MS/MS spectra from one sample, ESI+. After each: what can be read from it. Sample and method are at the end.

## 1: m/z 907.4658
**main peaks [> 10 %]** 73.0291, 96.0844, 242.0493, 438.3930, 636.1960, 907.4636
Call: The ion is C45H72NaO17+. Another ion of the same compound would help confirm this.

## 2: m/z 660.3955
**main peaks [> 10 %]** 67.0550 [C5H7+], 69.0706 [C5H9+], 79.0549 [C6H7+], 81.0706 [C6H9+], 93.0704 [C7H9+], 95.0860 [C7H11+], 107.0860 [C8H11+], 121.1016 [C9H13+], 149.1325 [C11H17+], 159.1167 [C12H15+], 195.1386 [C12H19O2+], 269.1745 [C15H25O4+], 463.3055 [C27H43O6+]
**other peaks [≤ 10 %]** 83.0861 [C6H11+], 91.0547 [C7H7+], 117.0701 [C9H9+], 133.1012 [C10H13+], 135.1171 [C10H15+]
Call: C33H58NO12+; most likely C33H54O12 as [M+NH4]+. No structure assigned. Estimated probability 0.81.

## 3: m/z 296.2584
**main peaks [> 10 %]** 67.0549 [C5H7+], 71.0862 [C5H11+], 81.0704 [C6H9+], 83.0861 [C6H11+], 95.0859 [C7H11+], 99.0810 [C6H11O+], 105.0703 [C8H9+], 109.1012 [C8H13+], 119.0858 [C9H11+], 121.1016 [C9H13+], 123.1174 [C9H15+], 147.1168 [C11H15+], 165.1276 [C11H17O+], 181.1580, 243.2108 [C18H27+], 261.2211 [C18H29O+], 279.2316, 296.2584 [C18H34NO2+ precursor]
Call: The ion is C18H34NO2+. Estimated probability 0.99.

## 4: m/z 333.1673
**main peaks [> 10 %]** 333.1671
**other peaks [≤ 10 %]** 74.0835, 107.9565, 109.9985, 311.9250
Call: Ion formula probably C17H26NaO5+. Another ion of the same compound would help confirm this.

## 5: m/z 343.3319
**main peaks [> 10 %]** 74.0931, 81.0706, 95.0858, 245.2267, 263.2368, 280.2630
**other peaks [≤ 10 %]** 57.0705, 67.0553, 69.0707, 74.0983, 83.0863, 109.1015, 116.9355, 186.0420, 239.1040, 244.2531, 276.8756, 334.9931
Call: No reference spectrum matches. No confident formula. By mass alone: 109.1015 C8H13+, 95.0858 C7H11+.

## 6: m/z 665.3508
**main peaks [> 10 %]** 453.2101 [C21H34NaO9+], 665.3508 [C33H54NaO12+ precursor]
**other peaks [≤ 10 %]** 58.0241, 67.0552 [C5H7+], 73.9280, 74.0970, 74.1010, 81.0705 [C6H9+], 93.0704 [C7H9+], 132.8323, 137.9392, 204.0140
Call: C33H54NaO12+; most likely C33H54O12 as [M+Na]+. No structure assigned. Another ion of the same compound would help confirm this. Estimated probability 0.76.

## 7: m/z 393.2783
**main peaks [> 10 %]** 81.0704 [C6H9+], 93.0704 [C7H9+], 95.0499 [C6H7O+], 95.0859 [C7H11+], 105.0702 [C8H9+], 107.0858 [C8H11+], 119.0858 [C9H11+], 121.1014 [C9H13+], 131.0856 [C10H11+], 133.1012 [C10H13+], 135.1163 [C10H15+], 143.0856 [C11H11+], 145.1012 [C11H13+], 157.1014 [C12H13+], 159.1168 [C12H15+], 173.1330 [C13H17+], 201.1644 [C15H21+], 209.1319
Call: C27H37O2+; most likely C27H36O2 as [M+H]+. No structure assigned. Estimated probability 0.72.
Chance of each structure for C27H36O2 [M+H]+: 3-hydroxy-10'-apo-alpha-carotenal, CC(C=CC=O)=CC=CC=C(C)C=CC=C(C)C=CC1C(C)=CC(O)CC1(C)C (0.37); something else (0.63)

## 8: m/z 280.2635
**main peaks [> 10 %]** 55.0551 [C4H7+], 57.0707 [C4H9+], 67.0550 [C5H7+], 69.0707 [C5H9+], 81.0705 [C6H9+], 83.0862 [C6H11+], 95.0860 [C7H11+], 97.1016 [C7H13+], 109.1016 [C8H13+], 119.0858 [C9H11+], 121.1014 [C9H13+], 123.1171 [C9H15+], 133.1012 [C10H13+], 147.1169 [C11H15+], 161.1327, 245.2263 [C18H29+], 263.2370 [C18H31O+], 280.2633 [C18H34NO+ precursor]
Call: Tentatively the lipid FA 18:2 amide (C18H33NO, [M+H]+). Estimated probability 0.66.

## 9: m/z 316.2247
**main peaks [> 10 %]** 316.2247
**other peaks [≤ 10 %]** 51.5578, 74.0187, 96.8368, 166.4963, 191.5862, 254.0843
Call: The ion is C18H31NNaO2+. Another ion of the same compound would help confirm this.

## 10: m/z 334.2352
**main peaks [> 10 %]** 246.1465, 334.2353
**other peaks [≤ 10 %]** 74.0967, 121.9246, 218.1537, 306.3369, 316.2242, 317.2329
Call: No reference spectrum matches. No confident formula. By mass alone: 74.0967 C4H12N+.

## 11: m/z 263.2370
**main peaks [> 10 %]** 67.0551 [C5H7+], 81.0706 [C6H9+], 83.0862 [C6H11+], 93.0705 [C7H9+], 95.0861 [C7H11+], 107.0860 [C8H11+], 109.1017 [C8H13+], 121.1016 [C9H13+], 123.1172 [C9H15+], 137.1326 [C10H17+], 147.1167 [C11H15+], 161.1327 [C12H17+], 175.1485 [C13H19+], 245.2265 [C18H29+], 263.2371 [C18H31O+ precursor]
**other peaks [≤ 10 %]** 105.0703 [C8H9+], 119.0857 [C9H11+], 133.1012 [C10H13+]
Call: The ion is C18H31O+. Estimated probability 1.00.

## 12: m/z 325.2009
**main peaks [> 10 %]** 153.0545 [C8H9O3+], 209.1171 [C12H17O3+], 237.1118 [C13H17O4+], 269.1378, 293.1740, 325.2013 [C18H29O5+ precursor]
**other peaks [≤ 10 %]** 50.9016, 54.9962, 57.0707 [C4H9+], 93.0713, 111.0445 [C6H7O2+], 181.0495 [C9H9O4+], 181.1216, 191.1071 [C12H15O2+], 299.7744
Call: C18H29O5+; most likely C18H28O5 as [M+H]+. No structure assigned. Estimated probability 0.83.

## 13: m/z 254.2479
**main peaks [> 10 %]** 55.0551 [C4H7+], 57.0708 [C4H9+], 69.0706 [C5H9+], 71.0863 [C5H11+], 81.0705 [C6H9+], 83.0862 [C6H11+], 95.0861 [C7H11+], 97.1017 [C7H13+], 107.0859 [C8H11+], 109.1016 [C8H13+], 111.0808 [C7H11O+], 114.0916 [C6H12NO+], 121.1014 [C9H13+], 135.1169 [C10H15+], 149.1325, 219.2106 [C16H27+], 237.2213 [C16H29O+], 254.2477 [C16H32NO+ precursor]
Call: C16H32NO+; most likely C16H31NO as [M+H]+. No structure assigned. Estimated probability 0.75.

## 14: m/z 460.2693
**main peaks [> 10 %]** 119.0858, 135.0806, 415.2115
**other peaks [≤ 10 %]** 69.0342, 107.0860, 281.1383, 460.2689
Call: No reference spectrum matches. Ranked ion formulas (unconfirmed): C26H38NO6+ (91% of fragment height). Assuming C26H38NO6+: main product ions: 415.2115 C24H31O6+, 281.1383 C15H21O5+, 135.0806 C9H11O+, 119.0858 C9H11+, 107.0860 C8H11+. Neutral losses: C2H7N to 415.2115.

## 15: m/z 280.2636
**main peaks [> 10 %]** 55.0551 [C4H7+], 57.0708 [C4H9+], 67.0550 [C5H7+], 69.0707 [C5H9+], 81.0706 [C6H9+], 83.0862 [C6H11+], 93.0704 [C7H9+], 95.0861 [C7H11+], 97.1017 [C7H13+], 109.1016 [C8H13+], 121.1015 [C9H13+], 123.1171 [C9H15+], 133.1012 [C10H13+], 147.1169 [C11H15+], 149.1326 [C11H17+], 245.2263 [C18H29+], 263.2371 [C18H31O+], 280.2635 [C18H34NO+ precursor]
Call: Tentatively the lipid FA 18:2 amide (C18H33NO, [M+H]+). Estimated probability 0.66.

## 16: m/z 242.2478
**main peaks [> 10 %]** 88.0763 [C4H10NO+], 242.2477 [C15H32NO+ precursor]
**other peaks [≤ 10 %]** 53.9186, 57.0708 [C4H9+], 69.0705 [C5H9+], 71.0864 [C5H11+], 74.0607 [C3H8NO+], 74.0869, 83.0860 [C6H11+], 85.1020 [C6H13+], 95.9632, 102.0918 [C5H12NO+], 116.1072 [C6H14NO+]
Call: Tentatively Pentadecanamide, CCCCCCCCCCCCCCC(N)=O or a related isomer (C15H31NO, [M+H]+). Estimated probability 0.53.
Chance of each structure for C15H31NO [M+H]+: Pentadecanamide, CCCCCCCCCCCCCCC(N)=O (0.29); something else (0.71)

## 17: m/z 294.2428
**main peaks [> 10 %]** 71.0863 [C5H11+], 79.0550 [C6H7+], 81.0705 [C6H9+], 93.0705 [C7H9+], 95.0860 [C7H11+], 99.0810 [C6H11O+], 105.0702 [C8H9+], 107.0859 [C8H11+], 121.1012 [C9H13+], 133.1015 [C10H13+], 135.1170 [C10H15+], 151.1116 [C10H15O+], 161.1326 [C12H17+], 179.1430 [C12H19O+], 196.1698 [C12H22NO+], 259.2049, 277.2163 [C18H29O2+], 294.2432 [C18H32NO2+ precursor]
Call: Tentatively the lipid FA 18:3;O amide (C18H31NO2, [M+H]+). Estimated probability 0.52.

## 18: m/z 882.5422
**main peaks [> 10 %]** 81.0340 [C5H5O+], 193.1237 [C12H17O2+], 211.1323, 267.1576, 285.1687, 313.2739 [C19H37O3+], 523.3991 [C31H55O6+]
**other peaks [≤ 10 %]** 78.0829, 81.0704 [C6H9+], 83.0862 [C6H11+], 91.9070, 95.0498 [C6H7O+], 175.1107, 405.3903, 505.3842, 571.5477 [C39H71O2+], 664.0128
Call: C43H80NO17+; most likely C43H76O17 as [M+NH4]+. No structure assigned. Estimated probability 0.77.

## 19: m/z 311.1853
**main peaks [> 10 %]** 57.0707 [C4H9+], 153.0544 [C8H9O3+], 209.1171 [C12H17O3+], 237.1120 [C13H17O4+], 255.1223, 293.1746 [C17H25O4+], 311.1848 [C17H27O5+ precursor]
**other peaks [≤ 10 %]** 111.0446 [C6H7O2+], 181.0497, 181.1222 [C11H17O2+], 191.1063 [C12H15O2+]
Call: C17H27O5+; most likely C17H26O5 as [M+H]+. No structure assigned. Estimated probability 0.83.

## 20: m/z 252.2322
**main peaks [> 10 %]** 55.0551 [C4H7+], 57.0706 [C4H9+], 67.0548 [C5H7+], 69.0706 [C5H9+], 81.0704 [C6H9+], 93.0706 [C7H9+], 95.0860 [C7H11+], 97.1015 [C7H13+], 109.1016 [C8H13+], 119.0857 [C9H11+], 121.1015 [C9H13+], 123.1170 [C9H15+], 133.1015 [C10H13+], 135.1169 [C10H15+], 161.1326, 217.1951 [C16H25+], 235.2054 [C16H27O+], 252.2323 [C16H30NO+ precursor]
Call: Tentatively the lipid FA 16:2 amide (C16H29NO, [M+H]+). Estimated probability 0.53.

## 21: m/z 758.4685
**main peaks [> 10 %]** 67.0550 [C5H7+], 79.0549 [C6H7+], 81.0705 [C6H9+], 91.0549 [C7H7+], 93.0705 [C7H9+], 95.0859 [C7H11+], 105.0702 [C8H9+], 107.0860 [C8H11+], 119.0857 [C9H11+], 121.1014 [C9H13+], 129.0554 [C6H9O3+], 131.0859 [C10H11+], 133.1010 [C10H13+], 135.1169 [C10H15+], 184.0735 [C9H12O4+•], 301.1650 [C15H25O6+], 335.2578, 561.3781
Call: C39H68NO13+; most likely C39H64O13 as [M+NH4]+. No structure assigned. Estimated probability 0.75.

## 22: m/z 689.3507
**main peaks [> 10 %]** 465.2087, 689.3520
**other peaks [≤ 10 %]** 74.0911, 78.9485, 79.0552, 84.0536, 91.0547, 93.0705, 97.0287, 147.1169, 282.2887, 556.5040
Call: Ion formula probably C35H54NaO12+.

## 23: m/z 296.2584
**main peaks [> 10 %]** 57.0708 [C4H9+], 67.0549 [C5H7+], 69.0708 [C5H9+], 81.0705 [C6H9+], 83.0857 [C6H11+], 93.0700 [C7H9+], 95.0860 [C7H11+], 107.0860 [C8H11+], 109.1015 [C8H13+], 121.1013 [C9H13+], 127.1117 [C8H15O+], 135.1168 [C10H15+], 149.1327 [C11H17+], 169.1222 [C10H17O2+], 233.2261 [C17H29+], 261.2218 [C18H29O+], 279.2321 [C18H31O2+], 296.2577 [C18H34NO2+ precursor]
Call: Tentatively the lipid FA 18:3 (C18H30O2, [M+NH4]+). Estimated probability 0.56.

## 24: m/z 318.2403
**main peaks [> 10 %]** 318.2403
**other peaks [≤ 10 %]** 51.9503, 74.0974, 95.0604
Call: The ion is C18H33NNaO2+. Another ion of the same compound would help confirm this.

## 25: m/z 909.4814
**main peaks [> 10 %]** 84.0631, 85.0289 [C4H5O2+], 91.0398 [C3H7O3+], 97.0289 [C5H5O2+], 631.2539, 681.3469 [C33H54NaO13+], 688.2615, 909.4861 [C45H74NaO17+ precursor]
Call: C45H74NaO17+; most likely C45H74O17 as [M+Na]+. No structure assigned. Another ion of the same compound would help confirm this. Estimated probability 0.90.
